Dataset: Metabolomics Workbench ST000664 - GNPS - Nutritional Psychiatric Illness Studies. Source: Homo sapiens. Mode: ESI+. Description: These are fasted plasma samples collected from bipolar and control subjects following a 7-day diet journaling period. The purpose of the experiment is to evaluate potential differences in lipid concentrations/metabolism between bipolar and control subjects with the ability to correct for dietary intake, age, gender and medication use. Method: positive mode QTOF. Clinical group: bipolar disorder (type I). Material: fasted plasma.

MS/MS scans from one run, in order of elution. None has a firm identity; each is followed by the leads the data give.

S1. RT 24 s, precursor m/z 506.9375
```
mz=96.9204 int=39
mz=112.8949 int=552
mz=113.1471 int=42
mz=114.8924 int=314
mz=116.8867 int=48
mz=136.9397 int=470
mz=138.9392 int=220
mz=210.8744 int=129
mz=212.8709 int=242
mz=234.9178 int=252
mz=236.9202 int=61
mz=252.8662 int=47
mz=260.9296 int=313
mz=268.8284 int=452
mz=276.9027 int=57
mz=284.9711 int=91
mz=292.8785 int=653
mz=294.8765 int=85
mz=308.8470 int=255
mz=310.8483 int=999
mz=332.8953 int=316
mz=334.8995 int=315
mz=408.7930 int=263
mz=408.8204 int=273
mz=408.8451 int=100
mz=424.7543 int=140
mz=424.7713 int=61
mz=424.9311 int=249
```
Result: Likely inorganic or metal-containing ion.

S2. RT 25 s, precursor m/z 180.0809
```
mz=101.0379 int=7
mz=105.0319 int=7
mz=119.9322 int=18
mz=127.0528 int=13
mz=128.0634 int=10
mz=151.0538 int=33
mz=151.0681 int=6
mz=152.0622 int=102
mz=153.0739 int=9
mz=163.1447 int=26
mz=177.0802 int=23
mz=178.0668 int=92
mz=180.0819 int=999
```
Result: The ion is C13H10N+.

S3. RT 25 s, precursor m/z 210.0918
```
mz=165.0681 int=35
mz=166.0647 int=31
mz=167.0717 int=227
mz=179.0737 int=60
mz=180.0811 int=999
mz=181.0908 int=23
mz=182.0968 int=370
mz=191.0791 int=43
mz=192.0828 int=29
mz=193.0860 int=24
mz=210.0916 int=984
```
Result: Likely formula C14H11NO ([M+H]+, ion C14H12NO+).
Candidates for C14H11NO [M+H]+, with the chance of each: 9,10-dihydroacridine-9-carbaldehyde, O=CC1c2ccccc2Nc2ccccc21, p=13% | 6,11-dihydrobenzo[b][1]benzazepin-5-one, O=C1Cc2ccccc2Nc2ccccc21, p=3% | not listed, p=84%
Fragment ions: 180.0811 C13H10N+ | 182.0968 C13H12N+ | 210.0916 C14H12NO+ precursor

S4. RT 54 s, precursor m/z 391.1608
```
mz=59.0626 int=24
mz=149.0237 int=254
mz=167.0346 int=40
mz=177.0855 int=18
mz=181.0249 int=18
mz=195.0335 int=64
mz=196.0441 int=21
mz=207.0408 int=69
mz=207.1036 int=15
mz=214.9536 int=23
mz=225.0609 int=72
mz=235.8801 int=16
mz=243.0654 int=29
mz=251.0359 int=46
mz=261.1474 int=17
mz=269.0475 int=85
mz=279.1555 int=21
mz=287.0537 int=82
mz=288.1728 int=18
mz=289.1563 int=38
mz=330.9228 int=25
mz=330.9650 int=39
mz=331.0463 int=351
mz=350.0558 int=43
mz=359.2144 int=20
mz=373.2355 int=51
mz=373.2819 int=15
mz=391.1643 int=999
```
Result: Tentative composition C21H24N2NaO4+. This ion alone may not settle the call.

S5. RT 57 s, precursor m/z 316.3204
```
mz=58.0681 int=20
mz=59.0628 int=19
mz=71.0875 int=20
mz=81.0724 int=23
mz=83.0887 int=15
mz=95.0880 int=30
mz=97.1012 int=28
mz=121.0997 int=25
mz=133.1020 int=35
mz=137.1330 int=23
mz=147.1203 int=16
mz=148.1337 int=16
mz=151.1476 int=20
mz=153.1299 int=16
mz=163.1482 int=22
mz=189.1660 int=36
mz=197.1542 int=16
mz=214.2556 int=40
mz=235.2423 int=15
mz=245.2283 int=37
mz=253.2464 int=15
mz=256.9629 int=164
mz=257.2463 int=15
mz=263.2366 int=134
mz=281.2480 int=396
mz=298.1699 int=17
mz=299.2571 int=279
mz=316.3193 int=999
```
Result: Fragments with one fitting formula: 97.1012 C7H13+.

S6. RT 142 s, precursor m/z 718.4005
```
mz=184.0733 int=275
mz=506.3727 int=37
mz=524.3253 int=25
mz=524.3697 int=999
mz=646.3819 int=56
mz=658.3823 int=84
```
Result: Ranked ion formulas (unconfirmed): C35H60NO14+ (score 0.10, explains 100%).

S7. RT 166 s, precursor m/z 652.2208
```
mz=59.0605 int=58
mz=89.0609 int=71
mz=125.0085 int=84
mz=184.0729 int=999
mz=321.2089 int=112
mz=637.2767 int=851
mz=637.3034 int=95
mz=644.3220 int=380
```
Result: Fragments with one fitting formula: 89.0609 C4H9O2+, 59.0605 C2H7N2+.

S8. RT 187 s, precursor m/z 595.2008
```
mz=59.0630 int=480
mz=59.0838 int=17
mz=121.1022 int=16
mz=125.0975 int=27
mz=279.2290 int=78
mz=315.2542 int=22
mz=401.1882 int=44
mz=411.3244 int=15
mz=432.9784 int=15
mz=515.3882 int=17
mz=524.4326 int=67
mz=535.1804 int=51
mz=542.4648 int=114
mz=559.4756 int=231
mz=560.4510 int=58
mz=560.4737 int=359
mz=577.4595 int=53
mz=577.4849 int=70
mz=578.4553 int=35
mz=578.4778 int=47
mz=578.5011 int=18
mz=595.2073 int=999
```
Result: Losses from the precursor: C2H4O2 to 535.1804. Fragments with one fitting formula: 125.0975 C8H13O+.

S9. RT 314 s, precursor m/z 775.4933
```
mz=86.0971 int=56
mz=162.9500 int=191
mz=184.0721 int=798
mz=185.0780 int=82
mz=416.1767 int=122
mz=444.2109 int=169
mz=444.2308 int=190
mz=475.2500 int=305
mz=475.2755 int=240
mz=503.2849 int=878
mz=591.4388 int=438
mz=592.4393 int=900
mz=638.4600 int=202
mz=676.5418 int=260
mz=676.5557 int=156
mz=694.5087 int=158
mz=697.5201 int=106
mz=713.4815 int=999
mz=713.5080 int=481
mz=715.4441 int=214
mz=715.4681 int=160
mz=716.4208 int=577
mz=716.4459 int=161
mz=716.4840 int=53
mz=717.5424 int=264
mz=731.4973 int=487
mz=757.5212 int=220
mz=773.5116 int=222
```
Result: Losses from the precursor: C3H9N to 716.4208. Fragments with one fitting formula: 86.0971 C5H12N+.

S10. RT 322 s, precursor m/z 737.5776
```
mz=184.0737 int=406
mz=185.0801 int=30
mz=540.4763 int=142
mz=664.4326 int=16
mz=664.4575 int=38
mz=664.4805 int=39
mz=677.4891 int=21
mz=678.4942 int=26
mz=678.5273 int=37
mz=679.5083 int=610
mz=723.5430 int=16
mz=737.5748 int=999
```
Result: Ranked ion formulas (unconfirmed): C39H82N2O8P+ (score 0.10, explains 80%).

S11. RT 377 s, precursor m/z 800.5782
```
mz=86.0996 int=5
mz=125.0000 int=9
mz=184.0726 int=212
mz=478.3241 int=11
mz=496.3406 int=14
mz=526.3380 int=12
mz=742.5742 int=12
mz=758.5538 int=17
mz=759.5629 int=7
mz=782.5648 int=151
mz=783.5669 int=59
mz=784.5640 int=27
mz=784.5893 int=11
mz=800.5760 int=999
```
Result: Tentative composition C44H83NO9P+. The call may need more than this one scan.
Fragment ions: 125.0000 C2H6O4P+ | 184.0726 C5H15NO4P+ | 496.3406 C24H51NO7P+ | 742.5742 C42H81NO7P+ | 784.5640 C44H81O9P+• | 800.5760 C44H83NO9P+ precursor

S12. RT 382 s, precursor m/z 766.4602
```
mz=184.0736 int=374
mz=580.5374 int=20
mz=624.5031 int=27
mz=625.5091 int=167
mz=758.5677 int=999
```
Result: Tentative composition C41H69NO10P+.

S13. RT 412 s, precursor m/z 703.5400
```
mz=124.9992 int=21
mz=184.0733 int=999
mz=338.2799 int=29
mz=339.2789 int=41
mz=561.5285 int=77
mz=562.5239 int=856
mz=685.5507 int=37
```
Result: Tentative composition C38H76N2O7P+.
Fragment ions: 184.0733 C5H15NO4P+

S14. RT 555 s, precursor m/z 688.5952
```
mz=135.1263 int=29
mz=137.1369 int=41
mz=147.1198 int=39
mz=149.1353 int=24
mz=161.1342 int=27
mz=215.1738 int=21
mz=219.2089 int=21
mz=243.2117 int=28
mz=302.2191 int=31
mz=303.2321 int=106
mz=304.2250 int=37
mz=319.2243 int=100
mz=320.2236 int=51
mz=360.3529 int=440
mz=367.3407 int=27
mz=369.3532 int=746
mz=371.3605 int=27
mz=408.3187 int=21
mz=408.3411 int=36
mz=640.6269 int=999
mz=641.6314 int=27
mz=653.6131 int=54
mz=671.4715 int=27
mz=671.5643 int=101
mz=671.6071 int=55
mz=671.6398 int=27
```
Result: Tentative composition C47H78NO2+.

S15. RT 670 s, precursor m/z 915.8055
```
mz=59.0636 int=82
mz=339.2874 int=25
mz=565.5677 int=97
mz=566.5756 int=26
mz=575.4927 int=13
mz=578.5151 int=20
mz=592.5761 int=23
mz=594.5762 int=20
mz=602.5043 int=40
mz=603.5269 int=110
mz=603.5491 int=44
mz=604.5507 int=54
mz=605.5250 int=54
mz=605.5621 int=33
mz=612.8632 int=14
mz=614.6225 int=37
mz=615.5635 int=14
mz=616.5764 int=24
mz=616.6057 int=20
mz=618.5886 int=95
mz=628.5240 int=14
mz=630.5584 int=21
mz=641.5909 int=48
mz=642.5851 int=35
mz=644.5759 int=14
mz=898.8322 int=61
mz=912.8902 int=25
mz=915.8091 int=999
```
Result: Tentative composition C57H107N2O6+. This ion alone may not settle the call.
Fragment ions: 565.5677 C36H73N2O2+ | 575.4927 C36H65NO4+• | 578.5151 C36H68NO4+ | 594.5762 C42H74O+• | 602.5043 C37H66N2O4+• | 603.5269 C38H69NO4+• | 603.5491 C38H71N2O3+ | 604.5507 C35H74NO6+ | 605.5250 C37H69N2O4+ | 605.5621 C38H73N2O3+ | 614.6225 C42H80NO+ | 615.5635 C40H73NO3+• | 616.6057 C41H78NO2+ | 641.5909 C43H77O3+ | 642.5851 C42H76NO3+ | 915.8091 C57H107N2O6+ precursor

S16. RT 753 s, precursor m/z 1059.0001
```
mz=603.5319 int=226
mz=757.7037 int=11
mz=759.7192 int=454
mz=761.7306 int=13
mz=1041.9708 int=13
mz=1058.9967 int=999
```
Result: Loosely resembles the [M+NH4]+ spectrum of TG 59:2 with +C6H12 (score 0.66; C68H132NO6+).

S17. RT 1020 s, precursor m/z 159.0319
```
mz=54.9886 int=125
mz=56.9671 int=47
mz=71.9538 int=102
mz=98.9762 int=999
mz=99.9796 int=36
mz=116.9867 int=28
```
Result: Likely inorganic or metal-containing ion.
